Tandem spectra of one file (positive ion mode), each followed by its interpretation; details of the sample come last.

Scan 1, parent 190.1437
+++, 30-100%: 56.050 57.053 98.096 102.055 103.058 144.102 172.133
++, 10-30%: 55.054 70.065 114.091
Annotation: The ion is C9H20NO3+. Confidence 0.99. RT 1.5 min. CE 35.
Peak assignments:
  55.054 = C4H7+
  56.050 = C3H6N+
  70.065 = C4H8N+
  98.096 = C6H12N+
  102.055 = C4H8NO2+
  114.091 = C6H12NO+
  144.102 = C7H14NO2+
  172.133 = C9H18NO2+

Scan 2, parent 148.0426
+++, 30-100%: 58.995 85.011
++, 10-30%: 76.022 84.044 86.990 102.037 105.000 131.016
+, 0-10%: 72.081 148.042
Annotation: [M+H]+ of C5H9NO2S; best candidate, uncertain: 2-methyl-1,3-thiazolidine-4-carboxylic acid, CC1NC(C(=O)O)CS1. Likely class: Carboxylic acids and derivatives. Confidence 0.69. RT 1.5 min. CE 35.
Peak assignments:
  58.995 = C2H3S+
  72.081 = C4H10N+
  76.022 = C2H6NS+
  84.044 = C4H6NO+
  85.011 = C4H5S+
  86.990 = C3H3OS+
  102.037 = C4H8NS+
  105.000 = C3H5O2S+
  131.016 = C5H7O2S+
  148.042 = precursor
Ranked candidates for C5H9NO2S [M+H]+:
  0.69 2-methyl-1,3-thiazolidine-4-carboxylic acid, CC1NC(C(=O)O)CS1
  0.31 something else

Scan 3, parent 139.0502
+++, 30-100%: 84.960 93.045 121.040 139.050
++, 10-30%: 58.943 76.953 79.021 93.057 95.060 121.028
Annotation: Likely Urocanic acid, O=C(O)C=Cc1cnc[nH]1 (C6H6N2O2, [M+H]+). Confidence 0.83. RT 1.5 min. CE 35.
Peak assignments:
  93.045 = C5H5N2+
  95.060 = C5H7N2+
  121.040 = C6H5N2O+
  139.050 = precursor
Ranked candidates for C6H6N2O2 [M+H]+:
  0.83 Urocanic acid, O=C(O)C=Cc1cnc[nH]1
  0.04 2-(1H-pyrimidin-6-ylidene)acetic acid, O=C(O)C=C1C=CN=CN1
  0.03 3-pyrazol-1-ylprop-2-enoic acid, O=C(O)C=Cn1cccn1
  0.10 something else

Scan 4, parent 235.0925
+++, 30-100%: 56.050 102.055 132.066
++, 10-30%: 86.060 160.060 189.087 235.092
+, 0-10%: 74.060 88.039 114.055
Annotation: Likely Ethylenediaminetriacetic acid, O=C(O)CNCCN(CC(=O)O)CC(=O)O (C8H14N2O6, [M+H]+). Likely class: Carboxylic acids and derivatives. Confidence 0.71. RT 1.4 min. CE 35.
Peak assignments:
  56.050 = C3H6N+
  74.060 = C3H8NO+
  86.060 = C4H8NO+
  88.039 = C3H6NO2+
  102.055 = C4H8NO2+
  114.055 = C5H8NO2+
  132.066 = C5H10NO3+
  160.060 = C6H10NO4+
  189.087 = C7H13N2O4+
  235.092 = precursor
Ranked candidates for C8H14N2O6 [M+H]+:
  0.71 Ethylenediaminetriacetic acid, O=C(O)CNCCN(CC(=O)O)CC(=O)O
  0.29 something else

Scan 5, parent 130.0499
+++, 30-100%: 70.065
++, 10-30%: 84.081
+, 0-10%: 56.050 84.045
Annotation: C5H8NO3+; most likely C5H7NO3 as [M+H]+. No structure assigned. Confidence 0.86. The spectrum may be mixed. RT 1.5 min. CE 35.
Ranked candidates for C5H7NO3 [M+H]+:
  0.31 Pyroglutamic acid, O=C1CCC(C(=O)O)N1
  0.09 4-hydroxy-2,3-dihydro-1H-pyrrole-2-carboxylic acid, O=C(O)C1CC(O)=CN1
  0.60 something else

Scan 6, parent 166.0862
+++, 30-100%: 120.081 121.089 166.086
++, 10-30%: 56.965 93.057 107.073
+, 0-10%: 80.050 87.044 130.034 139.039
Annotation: [M+H]+ of C9H11NO2; best candidate, uncertain: 2-methyl-2-pyridin-3-ylpropanoic acid, CC(C)(C(=O)O)c1cccnc1. Confidence 0.70. The spectrum may be mixed. RT 1.5 min. CE 35.
Peak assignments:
  80.050 = C5H6N+
  87.044 = C4H7O2+
  93.057 = C6H7N+•
  107.073 = C7H9N+•
  120.081 = C8H10N+
  121.089 = C8H11N+•
  166.086 = precursor
Ranked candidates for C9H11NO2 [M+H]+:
  0.70 2-methyl-2-pyridin-3-ylpropanoic acid, CC(C)(C(=O)O)c1cccnc1
  0.30 something else

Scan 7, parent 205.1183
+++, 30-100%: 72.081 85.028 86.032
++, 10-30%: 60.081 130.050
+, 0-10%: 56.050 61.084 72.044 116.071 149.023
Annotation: Ion formula probably C8H17N2O4+. Confidence 0.90. The spectrum may be mixed. RT 1.5 min. CE 35.
Peak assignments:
  56.050 = C3H6N+
  60.081 = C3H10N+
  72.044 = C3H6NO+
  72.081 = C4H10N+
  85.028 = C4H5O2+
  116.071 = C5H10NO2+
  130.050 = C5H8NO3+

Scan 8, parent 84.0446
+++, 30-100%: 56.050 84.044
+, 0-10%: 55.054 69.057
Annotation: C4H6NO+; most likely C4H5NO as [M+H]+. No structure assigned. Confidence 0.80. RT 1.5 min. CE 35.
Peak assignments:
  56.050 = C3H6N+
  84.044 = precursor

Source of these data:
MS platform: Thermo Orbitrap ID-X tribrid
Study design: Plasma metabolomics of adult COVID-19 patients to find metabolite changes linked to disease severity (non-severe outpatients versus severe hospitalized patients).
Run type: pooled QC
Run details: material: Blood (plasma); chromatography: Reversed phase; Thermo Accucore C18 (100 2.1mm, 2.6um)
Project: Metabolomics of COVID patients
Repository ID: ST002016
